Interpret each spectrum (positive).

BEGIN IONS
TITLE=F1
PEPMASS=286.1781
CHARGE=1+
116.071 100 C5H10NO2+
222.059 76
86.097 70 C5H12N+
70.066 60 C4H8N+
282.028 46
264.018 44
142.123 39 C8H16NO+
89.060 37 C4H9O2+
156.139 36 C9H18NO+
127.087 32 C6H11N2O+
144.102 32 C7H14NO2+
180.048 31
72.081 31 C4H10N+
114.092 28 C6H12NO+
143.118 24 C7H15N2O+
228.124 23 C11H18NO4+
155.082 20 C7H11N2O2+
84.081 19 C5H10N+
173.092 18 C7H13N2O3+
87.044 14 C4H7O2+
90.063 14
185.165 13 C10H21N2O+
133.086 12 C6H13O3+
129.103 12 C6H13N2O+
238.039 12
256.050 11
91.064 10
176.985 10
108.044 9 C6H6NO+
240.069 9
128.071 8 C6H10NO2+
135.091 8 C8H11N2+
69.070 8 C5H9+
116.963 8
100.076 7 C5H10NO+
171.113 7 C8H15N2O2+
END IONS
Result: Tentative composition C13H24N3O4+. This scan alone may not settle the call. RT 1.4 min.
Possible structures for C13H23N3O4 [M+H]+ (probability): 0.21 Gly-Ile-Pro, CCC(C)C(NC(=O)CN)C(=O)N1CCCC1C(=O)O; 0.79 something else

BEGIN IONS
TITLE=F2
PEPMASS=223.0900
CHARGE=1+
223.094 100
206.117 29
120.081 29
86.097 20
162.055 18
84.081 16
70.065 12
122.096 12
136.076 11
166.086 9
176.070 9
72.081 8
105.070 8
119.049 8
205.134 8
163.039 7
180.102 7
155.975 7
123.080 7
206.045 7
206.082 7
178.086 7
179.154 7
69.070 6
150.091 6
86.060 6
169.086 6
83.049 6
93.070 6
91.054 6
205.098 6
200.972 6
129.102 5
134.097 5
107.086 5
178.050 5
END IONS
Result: Fragments with one fitting formula: 134.097 C9H12N+, 122.096 C8H12N+, 120.081 C8H10N+, 107.086 C8H11+, 105.070 C8H9+, 93.070 C7H9+, 91.054 C7H7+, 86.060 C4H8NO+, 84.081 C5H10N+, 72.081 C4H10N+, 70.065 C4H8N+, 69.070 C5H9+. Possible markers: 120.081 (phenylalanine immonium), 91.054 (benzyl or tropylium), 84.081 (lysine or pipecolate immonium). No confident formula. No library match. RT 1.4 min.

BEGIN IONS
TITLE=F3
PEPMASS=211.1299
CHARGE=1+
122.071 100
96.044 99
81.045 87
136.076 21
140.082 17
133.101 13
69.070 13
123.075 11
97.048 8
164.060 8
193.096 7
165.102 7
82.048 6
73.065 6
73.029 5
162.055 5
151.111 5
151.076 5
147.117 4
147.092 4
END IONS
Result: Fragments with one fitting formula: 73.065 C4H9O+, 73.029 C3H5O2+, 69.070 C5H9+. No confident formula. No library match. RT 1.4 min.

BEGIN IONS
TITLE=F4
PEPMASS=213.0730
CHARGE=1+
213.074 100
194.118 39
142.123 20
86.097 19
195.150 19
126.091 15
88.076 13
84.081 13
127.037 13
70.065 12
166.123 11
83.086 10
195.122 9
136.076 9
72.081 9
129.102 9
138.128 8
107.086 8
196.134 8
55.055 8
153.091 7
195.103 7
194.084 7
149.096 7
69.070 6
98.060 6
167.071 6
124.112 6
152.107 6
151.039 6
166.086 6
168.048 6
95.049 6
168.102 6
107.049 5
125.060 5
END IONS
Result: Fragments with one fitting formula: 83.086 C6H11+, 70.065 C4H8N+, 69.070 C5H9+, 55.055 C4H7+. Possible markers: 70.065 (proline immonium). No confident formula. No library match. RT 1.5 min.

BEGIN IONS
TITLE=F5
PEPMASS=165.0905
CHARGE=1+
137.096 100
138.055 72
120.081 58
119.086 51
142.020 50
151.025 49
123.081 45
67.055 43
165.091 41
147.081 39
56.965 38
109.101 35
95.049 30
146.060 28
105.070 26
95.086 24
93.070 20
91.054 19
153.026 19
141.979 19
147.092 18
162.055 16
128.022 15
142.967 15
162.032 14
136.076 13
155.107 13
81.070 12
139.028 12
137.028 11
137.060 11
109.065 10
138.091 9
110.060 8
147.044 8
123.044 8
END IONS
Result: Precursor loses H2O to 147.081, CO to 137.096, C2H2O to 123.081, CH2O2 to 119.086. Fragments with one fitting formula: 120.081 C8H10N+, 119.086 C9H11+, 109.101 C8H13+, 109.065 C7H9O+, 105.070 C8H9+, 95.086 C7H11+, 93.070 C7H9+, 91.054 C7H7+, 81.070 C6H9+, 67.055 C5H7+. Possible markers: 120.081 (phenylalanine immonium), 91.054 (benzyl or tropylium). No confident formula. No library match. RT 1.5 min.

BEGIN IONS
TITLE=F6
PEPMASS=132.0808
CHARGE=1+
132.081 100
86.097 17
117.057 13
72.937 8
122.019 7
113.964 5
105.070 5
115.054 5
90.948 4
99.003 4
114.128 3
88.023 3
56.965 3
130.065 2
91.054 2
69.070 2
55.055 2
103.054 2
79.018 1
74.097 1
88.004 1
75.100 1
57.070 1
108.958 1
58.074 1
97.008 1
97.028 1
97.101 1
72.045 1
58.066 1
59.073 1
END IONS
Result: Ion formula C9H10N+; adduct and structure open. RT 1.5 min.

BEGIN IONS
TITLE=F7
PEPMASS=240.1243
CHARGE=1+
240.122 100 C12H18NO4+ precursor
152.071 64 C8H10NO2+
179.118 58
126.055 50 C6H8NO2+
108.044 46 C6H6NO+
222.113 39 C12H16NO3+
217.039 36
89.060 35 C4H9O2+
72.081 32 C4H10N+
84.081 31 C5H10N+
70.065 29 C4H8N+
134.097 25 C9H12N+
132.102 17 C6H14NO2+
204.102 15 C12H14NO2+
194.081 15 C10H12NO3+
180.121 15
140.071 14 C7H10NO2+
166.086 14 C9H12NO2+
86.097 13 C5H12N+
222.076 13
195.113 13
193.098 13
197.129 13
223.110 12
235.049 12
221.094 12
129.103 11
134.060 11 C8H8NO+
133.086 11 C6H13O3+
176.107 10 C11H14NO+
136.075 10 C8H10NO+
162.055 10 C9H8NO2+
199.027 10
69.070 10 C5H9+
153.074 10
166.050 9 C8H8NO3+
END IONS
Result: Tentative composition C12H18NO4+. This scan alone may not settle the call. RT 1.5 min.
Possible structures for C12H17NO4 [M+H]+ (probability): 0.13 CCc1c(O)c(=O)ccn1CCCCC(=O)O (in silico); 0.87 something else

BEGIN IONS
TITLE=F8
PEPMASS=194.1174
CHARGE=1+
194.118 100 C11H16NO2+ precursor
135.044 31 C8H7O2+
138.128 26 C9H16N+
133.065 25 C9H9O+
166.123 22 C10H16NO+
70.066 19 C4H8N+
124.112 14 C8H14N+
97.101 13 C7H13+
152.107 13 C9H14NO+
72.081 12 C4H10N+
86.097 12 C5H12N+
55.055 12 C4H7+
178.123 11
133.101 11 C10H13+
69.070 10 C5H9+
58.066 9 C3H8N+
123.092 8
98.060 8 C5H8NO+
105.070 7 C8H9+
84.081 7 C5H10N+
89.060 7
91.054 7 C7H7+
107.049 7 C7H7O+
177.139 7
107.086 7 C8H11+
108.081 6 C7H10N+
93.070 6 C7H9+
149.097 6 C10H13O+
148.075 5 C9H10NO+
121.065 5 C8H9O+
134.069 5
176.070 5
56.965 5
135.080 5 C9H11O+
87.044 5 C4H7O2+
124.076 5 C7H10NO+
END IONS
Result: C11H16NO2+; most likely C11H15NO2 as [M+H]+. No structure assigned. RT 1.5 min.
Possible structures for C11H15NO2 [M+H]+ (probability): 0.48 3,4-Methylenedioxy-N-methylamphetamine (MDMA), CNC(C)Cc1ccc2c(c1)OCO2; 0.52 something else

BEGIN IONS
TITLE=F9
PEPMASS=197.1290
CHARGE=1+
197.129 100 C10H17N2O2+ precursor
134.097 94 C9H12N+
84.081 43 C5H10N+
151.087 25 C8H11N2O+
151.039 22
70.066 22 C4H8N+
72.081 21 C4H10N+
153.102 20 C8H13N2O+
120.081 18 C8H10N+
179.082 15
150.091 15 C9H12NO+
130.086 15 C6H12NO2+
154.086 12 C8H12NO2+
137.060 12 C8H9O2+
178.086 12
152.070 12 C8H10NO2+
133.101 11
129.102 11 C6H13N2O+
109.065 11 C7H9O+
169.134 10 C9H17N2O+
151.075 10 C9H11O2+
95.049 10 C6H7O+
180.066 10
179.103 9
137.096 9 C9H13O+
179.118 8 C10H15N2O+
156.102 8 C8H14NO2+
125.060 8 C7H9O2+
126.055 8 C6H8NO2+
73.029 8 C3H5O2+
93.070 8 C7H9+
95.086 8 C7H11+
179.067 8
123.080 7 C8H11O+
151.112 7
55.055 7 C4H7+
END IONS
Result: Tentative composition C10H17N2O2+. RT 1.5 min.

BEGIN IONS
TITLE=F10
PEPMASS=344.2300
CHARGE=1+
89.060 100 C4H9O2+
144.081 95
133.086 60 C6H13O3+
283.175 40 C12H27O7+
70.065 25
86.097 21
177.112 16 C8H17O4+
161.108 15
116.071 10
200.140 10
84.081 9
72.081 8
129.102 8
327.200 7 C14H31O8+
157.061 6
185.092 6
145.085 6
213.087 4
183.113 4
END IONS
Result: Tentative composition C14H34NO8+. This scan alone may not settle the call. RT 1.5 min.

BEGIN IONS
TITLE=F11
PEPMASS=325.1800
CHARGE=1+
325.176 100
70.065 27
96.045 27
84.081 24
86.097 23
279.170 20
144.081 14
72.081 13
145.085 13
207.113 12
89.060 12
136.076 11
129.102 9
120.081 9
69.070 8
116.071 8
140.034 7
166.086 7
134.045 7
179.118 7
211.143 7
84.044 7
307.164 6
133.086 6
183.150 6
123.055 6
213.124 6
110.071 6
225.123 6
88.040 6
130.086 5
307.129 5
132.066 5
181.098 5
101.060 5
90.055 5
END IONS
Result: Fragments with one fitting formula: 144.081 C10H10N+, 132.066 C5H10NO3+, 120.081 C8H10N+, 116.071 C5H10NO2+, 90.055 C3H8NO2+, 89.060 C4H9O2+, 88.040 C3H6NO2+, 86.097 C5H12N+, 84.081 C5H10N+, 84.044 C4H6NO+, 72.081 C4H10N+, 70.065 C4H8N+, 69.070 C5H9+. Possible markers: 120.081 (phenylalanine immonium), 89.060 (polyethylene glycol unit), 86.097 (leucine or isoleucine immonium). No confident formula. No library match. RT 1.5 min.

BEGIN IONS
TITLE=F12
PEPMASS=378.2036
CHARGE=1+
116.071 100 C5H10NO2+
136.076 94 C8H10NO+
235.144 51 C13H19N2O2+
72.081 46 C4H10N+
70.066 27 C4H8N+
218.102 14 C9H16NO5+
263.140 14 C14H19N2O3+
144.081 13 C10H10N+
86.097 13 C5H12N+
74.060 13 C3H8NO+
120.081 10 C8H10N+
84.081 7 C5H10N+
264.019 6
378.206 5 C19H28N3O5+ precursor
279.134 5 C14H19N2O4+
129.103 5 C6H13N2O+
282.028 5
END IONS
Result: [M+H]+ of C19H27N3O5; a weak lead is Tyr-Val-Pro, CC(C)C(NC(=O)C(N)Cc1ccc(O)cc1)C(=O)N1CCCC1C(=O)O or something close to it. RT 1.6 min.
Possible structures for C19H27N3O5 [M+H]+ (probability): 0.27 Val-Tyr-Pro, CC(C)C(N)C(=O)NC(Cc1ccc(O)cc1)C(=O)N1CCCC1C(=O)O; 0.20 Tyr-Val-Pro, CC(C)C(NC(=O)C(N)Cc1ccc(O)cc1)C(=O)N1CCCC1C(=O)O; 0.53 something else

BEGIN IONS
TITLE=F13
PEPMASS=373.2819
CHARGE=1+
129.102 100 C6H13N2O+
84.081 61 C5H10N+
86.097 45 C5H12N+
373.282 18 C18H37N4O4+ precursor
197.165 12 C11H21N2O+
70.065 11 C4H8N+
199.181 9 C11H23N2O+
242.186 8 C12H24N3O2+
72.081 7 C4H10N+
101.107 5 C5H13N2+
327.202 5
89.060 5
144.081 4 C10H10N+
END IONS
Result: [M+H]+ of C18H36N4O4; a weak lead is Lys-Ile-Leu, CCC(C)C(NC(=O)C(N)CCCCN)C(=O)NC(CC(C)C)C(=O)O or something close to it. RT 1.6 min.

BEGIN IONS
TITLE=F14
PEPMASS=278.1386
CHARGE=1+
278.139 100 C15H20NO4+ precursor
178.086 48 C10H12NO2+
101.060 19 C5H9O2+
260.103 13 C15H16O4+•
55.055 10 C4H7+
141.066 6
83.049 5 C5H7O+
232.108 4
176.071 3 C10H10NO2+
70.065 2 C4H8N+
144.081 2 C10H10N+
120.044 2 C7H6NO+
END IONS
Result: Tentative composition C15H20NO4+. This ion alone may not settle the call. RT 1.6 min.

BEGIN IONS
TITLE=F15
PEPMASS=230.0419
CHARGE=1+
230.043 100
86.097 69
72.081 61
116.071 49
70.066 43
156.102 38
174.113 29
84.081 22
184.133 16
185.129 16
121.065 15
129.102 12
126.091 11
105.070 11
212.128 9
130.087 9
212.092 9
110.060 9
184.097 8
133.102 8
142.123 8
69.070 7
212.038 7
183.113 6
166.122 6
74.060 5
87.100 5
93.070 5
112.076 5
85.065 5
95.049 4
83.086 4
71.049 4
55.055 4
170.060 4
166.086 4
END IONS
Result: Tentative composition C10H9NNaO4+. This ion alone may not settle the call. Much of the strong signal is not assigned to this ion. RT 1.6 min.

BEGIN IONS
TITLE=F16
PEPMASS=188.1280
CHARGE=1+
74.024 100 C2H4NO2+
170.060 44
115.112 42 C7H15O+
100.076 41 C5H10NO+
99.081 32 C6H11O+
142.123 32 C8H16NO+
71.086 17 C5H11+
97.101 16 C7H13+
86.097 9 C5H12N+
142.065 9
55.055 9 C4H7+
123.081 6 C8H11O+
113.023 6
170.096 5
159.029 5
188.128 4 C9H18NO3+ precursor
END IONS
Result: Tentatively 2-amino-4-oxononanoic acid, CCCCCC(=O)CC(N)C(=O)O (C9H17NO3, [M+H]+). This scan alone may not settle the call. RT 1.6 min.
Possible structures for C9H17NO3 [M+H]+ (probability): 0.65 2-amino-4-oxononanoic acid, CCCCCC(=O)CC(N)C(=O)O; 0.35 something else

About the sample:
Sample origin: Homo sapiens
Instrument: Q Exactive
Study design: Metabolomics of human urine, feces and swabs of skin, oral, nasal, anal and vaginal sites from women living along an urbanization gradient, from jungle villages to the city. The design compares rural and urban living within each body site.
Material: feces
Extract: ethanol-water (9:1)
Clinical group: healthy
Method: C18 positive ESI, Q Exactive
Data set: Amerindians UrbanizationGradient
